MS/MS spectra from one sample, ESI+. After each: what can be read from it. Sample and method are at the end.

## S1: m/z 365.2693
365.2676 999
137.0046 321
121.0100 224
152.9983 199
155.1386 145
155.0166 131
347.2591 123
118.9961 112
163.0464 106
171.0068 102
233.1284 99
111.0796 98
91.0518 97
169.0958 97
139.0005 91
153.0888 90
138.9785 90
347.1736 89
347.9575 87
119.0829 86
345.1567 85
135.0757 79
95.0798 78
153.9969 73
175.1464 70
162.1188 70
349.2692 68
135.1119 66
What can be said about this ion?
Mass differences fit H2O to 347.2591. Small ions: 135.1119 C5H15N2O2+. Retention time: 1.9 min.

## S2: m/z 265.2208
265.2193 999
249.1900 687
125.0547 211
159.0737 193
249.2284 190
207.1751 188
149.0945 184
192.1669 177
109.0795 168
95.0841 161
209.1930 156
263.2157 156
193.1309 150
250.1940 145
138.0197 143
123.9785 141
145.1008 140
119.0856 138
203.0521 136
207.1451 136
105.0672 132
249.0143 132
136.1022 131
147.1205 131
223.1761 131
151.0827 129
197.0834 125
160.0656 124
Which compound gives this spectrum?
No annotation. Retention time: 1.9 min.

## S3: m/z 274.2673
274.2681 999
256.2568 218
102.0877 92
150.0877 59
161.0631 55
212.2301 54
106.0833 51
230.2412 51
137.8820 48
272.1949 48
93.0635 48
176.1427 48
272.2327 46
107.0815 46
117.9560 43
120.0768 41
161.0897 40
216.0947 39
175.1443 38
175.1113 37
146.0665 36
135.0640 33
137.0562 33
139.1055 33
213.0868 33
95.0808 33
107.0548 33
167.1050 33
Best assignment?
Mass differences fit H2O to 256.2568. Retention time: 2.0 min.

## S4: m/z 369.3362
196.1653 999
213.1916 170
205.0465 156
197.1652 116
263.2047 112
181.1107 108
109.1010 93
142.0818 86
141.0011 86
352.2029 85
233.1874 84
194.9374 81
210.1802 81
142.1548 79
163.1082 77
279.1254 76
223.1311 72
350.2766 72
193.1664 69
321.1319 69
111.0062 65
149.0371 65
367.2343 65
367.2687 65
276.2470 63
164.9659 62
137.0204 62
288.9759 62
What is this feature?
Small ions: 109.1010 C8H13+. Retention time: 2.0 min.

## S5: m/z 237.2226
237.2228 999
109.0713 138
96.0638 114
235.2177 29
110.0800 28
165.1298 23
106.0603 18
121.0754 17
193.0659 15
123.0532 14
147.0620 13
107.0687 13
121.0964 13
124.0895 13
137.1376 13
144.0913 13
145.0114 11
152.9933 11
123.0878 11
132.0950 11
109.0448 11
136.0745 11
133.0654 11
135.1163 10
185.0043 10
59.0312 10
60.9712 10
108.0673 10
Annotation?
Small ions: 135.1163 C10H15+. Retention time: 2.0 min.

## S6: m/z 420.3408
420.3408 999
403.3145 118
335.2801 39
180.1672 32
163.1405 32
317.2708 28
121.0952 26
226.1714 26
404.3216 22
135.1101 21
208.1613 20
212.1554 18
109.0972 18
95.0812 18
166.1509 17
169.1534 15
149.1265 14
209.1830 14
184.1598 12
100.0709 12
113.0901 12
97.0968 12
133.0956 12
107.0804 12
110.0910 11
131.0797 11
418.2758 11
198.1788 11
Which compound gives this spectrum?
Formula candidates: C21H46N3O5+ (32% of fragment height). Mass differences fit NH3 to 403.3145. Small ions: 133.0956 C5H13N2O2+, 107.0804 C3H11N2O2+. Retention time: 2.0 min.

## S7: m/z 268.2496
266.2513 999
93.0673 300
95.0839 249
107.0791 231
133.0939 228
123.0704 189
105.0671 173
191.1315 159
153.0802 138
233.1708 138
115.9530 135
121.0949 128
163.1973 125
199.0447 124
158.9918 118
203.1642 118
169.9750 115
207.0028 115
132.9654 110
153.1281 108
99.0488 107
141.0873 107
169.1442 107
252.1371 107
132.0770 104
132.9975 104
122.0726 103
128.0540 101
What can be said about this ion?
Unassigned. Retention time: 2.1 min.

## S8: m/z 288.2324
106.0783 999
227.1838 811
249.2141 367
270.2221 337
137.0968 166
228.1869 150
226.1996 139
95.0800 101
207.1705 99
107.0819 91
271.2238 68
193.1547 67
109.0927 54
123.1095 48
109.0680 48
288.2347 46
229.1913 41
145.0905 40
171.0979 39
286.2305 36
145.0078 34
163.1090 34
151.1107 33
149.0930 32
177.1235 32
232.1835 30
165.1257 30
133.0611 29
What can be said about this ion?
C19H30NO+; most likely C19H29NO as [M+H]+. No structure assigned. Retention time: 2.1 min.

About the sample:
Mass spectrometer: maXis
Study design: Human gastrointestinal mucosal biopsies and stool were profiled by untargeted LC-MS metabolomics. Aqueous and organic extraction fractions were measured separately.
Run type: blank
Method: aqueous extract, maXis
Study: Human dataset
